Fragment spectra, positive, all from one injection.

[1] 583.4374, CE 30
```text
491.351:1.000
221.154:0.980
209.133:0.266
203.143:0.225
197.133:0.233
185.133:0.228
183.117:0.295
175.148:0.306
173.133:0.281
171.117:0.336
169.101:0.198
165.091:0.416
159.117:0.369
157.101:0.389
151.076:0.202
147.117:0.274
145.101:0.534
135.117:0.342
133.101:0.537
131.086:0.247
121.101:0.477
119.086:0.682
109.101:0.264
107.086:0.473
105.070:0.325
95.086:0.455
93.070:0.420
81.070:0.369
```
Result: By mass alone: 173.133 C13H17+, 171.117 C13H15+, 169.101 C13H13+, 159.117 C12H15+, 157.101 C12H13+, 151.076 C9H11O2+, 147.117 C11H15+, 145.101 C11H13+, 135.117 C10H15+, 133.101 C10H13+, 131.086 C10H11+, 121.101 C9H13+, 119.086 C9H11+, 109.101 C8H13+, 107.086 C8H11+, 105.070 C8H9+, 95.086 C7H11+, 93.070 C7H9+, 81.070 C6H9+. Formula: undetermined. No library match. The spectrum may be mixed. Observed at 183 s.

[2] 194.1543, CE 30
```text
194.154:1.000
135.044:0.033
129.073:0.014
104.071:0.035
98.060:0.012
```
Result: Composition C12H20NO+; not identified further. Possibly formed in the source. Observed at 184 s.

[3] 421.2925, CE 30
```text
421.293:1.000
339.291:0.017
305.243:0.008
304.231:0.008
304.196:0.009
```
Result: Tentative composition C23H42NaO5+. A better scan would help confirm this. Observed at 190 s.

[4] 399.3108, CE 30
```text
399.313:0.040 = C23H43O5+ precursor
381.300:0.065 = C23H41O4+ (loss of H2O)
339.290:0.376 = C21H39O3+ (loss of C2H4O2)
265.253:0.079 = C18H33O+ (loss of C5H10O4)
247.242:0.040 = C18H31+ (loss of C5H12O5)
149.133:0.024
135.117:0.045 = C10H15+
121.101:0.048 = C9H13+
117.055:1.000 = C5H9O3+
111.117:0.026
109.101:0.043 = C8H13+
107.086:0.023
97.101:0.060 = C7H13+
95.086:0.074 = C7H11+
83.086:0.078 = C6H11+
81.070:0.073 = C6H9+
71.086:0.025
```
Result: Tentative composition C23H43O5+. Observed at 191 s.

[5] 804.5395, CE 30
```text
804.539:0.216 = C42H79NO11P+ precursor
184.073:1.000 = C5H15NO4P+
125.000:0.046 = C2H6O4P+
86.097:0.098 = C5H12N+
```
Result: Tentatively CCCCCCCCCCCCCC(=O)OCC(COP(=O)([O-])OCC[N+](C)(C)C)OC(=O)CCCC=CCC1C(O)CC(O)C1C=CC(O)CCCCC or a related isomer (C42H78NO11P, [M+H]+). This ion alone may not settle the call. (p = 0.51). Observed at 191 s.

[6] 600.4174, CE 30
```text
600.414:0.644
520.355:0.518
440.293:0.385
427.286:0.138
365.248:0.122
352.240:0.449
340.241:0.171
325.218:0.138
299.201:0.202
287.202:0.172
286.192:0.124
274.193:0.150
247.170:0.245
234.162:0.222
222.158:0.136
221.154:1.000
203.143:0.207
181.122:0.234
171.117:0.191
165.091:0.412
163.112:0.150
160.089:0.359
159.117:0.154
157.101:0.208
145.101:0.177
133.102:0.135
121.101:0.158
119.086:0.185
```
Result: By mass alone: 171.117 C13H15+, 165.091 C10H13O2+, 163.112 C11H15O+, 159.117 C12H15+, 157.101 C12H13+, 145.101 C11H13+, 133.102 C10H13+, 121.101 C9H13+, 119.086 C9H11+. Formula: undetermined. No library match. Observed at 192 s.

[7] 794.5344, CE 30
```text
794.534:0.083 = C44H77NO9P+ precursor
184.074:1.000 = C5H15NO4P+
125.000:0.047 = C2H6O4P+
86.097:0.094 = C5H12N+
```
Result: Likely the lipid PC 36:6;O (C44H76NO9P, [M+H]+). (p = 0.87). Observed at 193 s.

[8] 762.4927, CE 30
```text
762.490:0.040 = C39H73NO11P+ precursor
730.465:0.101 = C38H69NO10P+ (loss of CH4O)
621.473:0.769 = C37H65O7+ (loss of C2H8NO4P)
589.447:0.966 = C36H61O6+ (loss of C3H12NO5P)
351.217:0.040 = C20H31O5+
320.222:0.115 = C19H30NO3+
313.274:0.054 = C19H37O3+
295.191:0.100 = C17H27O4+
277.180:1.000 = C17H25O3+
249.185:0.189 = C16H25O2+
231.175:0.186 = C16H23O+
221.190:0.039
213.164:0.045 = C16H21+
203.180:0.102 = C15H23+
179.107:0.037
175.112:0.051 = C12H15O+
161.096:0.054 = C11H13O+
149.096:0.038
147.117:0.048 = C11H15+
137.060:0.668 = C8H9O2+
135.117:0.045 = C10H15+
125.060:0.034
111.044:0.123 = C6H7O2+
109.101:0.045 = C8H13+
95.086:0.068 = C7H11+
83.086:0.032
81.070:0.068 = C6H9+
71.086:0.040 = C5H11+
```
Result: Tentatively CCCCCCCCCCCCCC(=O)OCC(COP(=O)(O)OCCN)OC(=O)CCCC=CCC1C(O)CC(O)C1C=CC(O)CCCCC or a related isomer (C39H72NO11P, [M+H]+). This ion alone may not settle the call. (p = 0.51). Observed at 194 s.

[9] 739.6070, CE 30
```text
381.298:1.000 = C21H42NaO4+
```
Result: A weak lead: MG 18:0, C21H42O4, [2M+Na]+. This ion alone may not settle the call. (p = 0.70). Observed at 196 s.

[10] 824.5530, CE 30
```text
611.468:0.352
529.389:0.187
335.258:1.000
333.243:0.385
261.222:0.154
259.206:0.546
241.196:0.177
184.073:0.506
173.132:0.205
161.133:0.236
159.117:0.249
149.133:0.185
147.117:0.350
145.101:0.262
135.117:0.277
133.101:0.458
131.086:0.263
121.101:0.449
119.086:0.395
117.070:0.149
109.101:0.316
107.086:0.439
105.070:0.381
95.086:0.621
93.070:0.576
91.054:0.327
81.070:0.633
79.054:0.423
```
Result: By mass alone: 173.132 C13H17+, 161.133 C12H17+, 159.117 C12H15+, 149.133 C11H17+, 147.117 C11H15+, 145.101 C11H13+, 135.117 C10H15+, 133.101 C10H13+, 131.086 C10H11+, 121.101 C9H13+, 119.086 C9H11+, 117.070 C9H9+, 109.101 C8H13+, 107.086 C8H11+, 105.070 C8H9+, 95.086 C7H11+, 93.070 C7H9+, 91.054 C7H7+, 81.070 C6H9+, 79.054 C6H7+. Formula: undetermined. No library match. Observed at 197 s.

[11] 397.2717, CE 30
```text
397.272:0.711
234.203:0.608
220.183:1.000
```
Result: Composition C21H42KO4+; not identified further. This ion alone may not settle the call. Observed at 197 s.

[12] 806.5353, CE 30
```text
665.515:1.000 = C43H69O5+ (loss of C2H8NO4P)
609.451:0.280
387.289:0.566 = C25H39O3+
369.279:0.063 = C25H37O2+
335.258:0.327 = C21H35O3+
331.264:0.461 = C22H35O2+
289.217:0.077 = C19H29O2+
275.201:0.133 = C18H27O2+
219.175:0.127 = C15H23O+
184.074:0.742 = C5H15NO4P+
179.144:0.069 = C12H19O+
175.148:0.158 = C13H19+
149.132:0.077 = C11H17+
147.117:0.087 = C11H15+
145.102:0.062 = C11H13+
135.117:0.069 = C10H15+
133.101:0.134 = C10H13+
121.101:0.116 = C9H13+
119.086:0.110 = C9H11+
109.101:0.072 = C8H13+
109.065:0.083 = C7H9O+
107.086:0.114 = C8H11+
105.070:0.079 = C8H9+
95.086:0.140 = C7H11+
93.070:0.132 = C7H9+
86.097:0.066 = C5H12N+
81.070:0.187 = C6H9+
79.054:0.094 = C6H7+
```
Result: Tentative composition C45H77NO9P+. Class: Glycerophospholipids. (p = 0.86). Observed at 197 s.

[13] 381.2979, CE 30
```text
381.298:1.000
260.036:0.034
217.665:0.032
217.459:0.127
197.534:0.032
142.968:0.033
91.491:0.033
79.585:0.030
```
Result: Composition C21H42NaO4+; not identified further. This ion alone may not settle the call. Observed at 198 s.

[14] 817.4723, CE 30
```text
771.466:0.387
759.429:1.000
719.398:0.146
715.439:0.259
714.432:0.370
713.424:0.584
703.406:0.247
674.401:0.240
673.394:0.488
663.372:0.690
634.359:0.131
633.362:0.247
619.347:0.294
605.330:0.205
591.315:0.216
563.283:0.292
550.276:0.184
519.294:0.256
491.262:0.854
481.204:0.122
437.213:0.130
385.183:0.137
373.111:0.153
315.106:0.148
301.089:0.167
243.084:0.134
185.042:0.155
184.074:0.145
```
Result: Precursor loses CH2O2 to 771.466. Formula: undetermined. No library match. Observed at 199 s.

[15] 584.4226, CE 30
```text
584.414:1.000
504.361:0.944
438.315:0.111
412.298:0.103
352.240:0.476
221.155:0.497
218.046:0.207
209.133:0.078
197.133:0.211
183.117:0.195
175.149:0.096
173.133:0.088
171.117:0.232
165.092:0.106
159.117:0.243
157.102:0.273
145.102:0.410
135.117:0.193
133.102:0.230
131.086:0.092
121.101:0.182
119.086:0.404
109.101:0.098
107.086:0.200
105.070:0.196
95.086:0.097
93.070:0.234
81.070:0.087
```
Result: By mass alone: 173.133 C13H17+, 171.117 C13H15+, 165.092 C10H13O2+, 159.117 C12H15+, 157.102 C12H13+, 145.102 C11H13+, 135.117 C10H15+, 133.102 C10H13+, 131.086 C10H11+, 121.101 C9H13+, 119.086 C9H11+, 109.101 C8H13+, 107.086 C8H11+, 105.070 C8H9+, 95.086 C7H11+, 93.070 C7H9+, 81.070 C6H9+. Formula: undetermined. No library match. Observed at 200 s.

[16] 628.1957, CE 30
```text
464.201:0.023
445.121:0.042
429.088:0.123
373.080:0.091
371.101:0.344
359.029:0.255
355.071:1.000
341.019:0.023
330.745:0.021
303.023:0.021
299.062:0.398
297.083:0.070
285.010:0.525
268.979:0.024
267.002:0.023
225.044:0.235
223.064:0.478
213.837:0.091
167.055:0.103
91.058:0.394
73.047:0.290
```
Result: Reads as siloxane background ion. (p = 0.95). Observed at 201 s.

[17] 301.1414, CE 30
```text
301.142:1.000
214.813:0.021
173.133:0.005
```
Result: Composition C16H22NaO4+; not identified further. This ion alone may not settle the call. Observed at 202 s.

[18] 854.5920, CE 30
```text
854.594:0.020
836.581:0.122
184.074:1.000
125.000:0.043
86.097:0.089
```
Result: Precursor loses H2O to 836.581. By mass alone: 86.097 C5H12N+. Formula: undetermined. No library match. Observed at 204 s.

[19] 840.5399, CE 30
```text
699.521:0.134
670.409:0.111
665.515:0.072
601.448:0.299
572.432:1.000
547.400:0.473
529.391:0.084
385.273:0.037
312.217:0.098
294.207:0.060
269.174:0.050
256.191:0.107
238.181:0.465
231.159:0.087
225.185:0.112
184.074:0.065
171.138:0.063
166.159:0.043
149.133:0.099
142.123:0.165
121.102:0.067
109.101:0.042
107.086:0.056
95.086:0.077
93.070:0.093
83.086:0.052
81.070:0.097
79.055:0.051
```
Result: Precursor loses C2H8NO4P to 699.521. By mass alone: 171.138 C10H19O2+, 149.133 C11H17+, 142.123 C8H16NO+, 121.102 C9H13+, 107.086 C8H11+, 95.086 C7H11+, 93.070 C7H9+, 83.086 C6H11+, 81.070 C6H9+, 79.055 C6H7+. Formula: undetermined. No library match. Observed at 204 s.

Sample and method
Source: Arabidopsis thaliana
MS platform: Thermo Q Exactive HF hybrid Orbitrap
Material: plant tissue
Method: lipidomics, CSH C18, positive mode
Project: Arabidopsis Nit1 knockout metabolomics
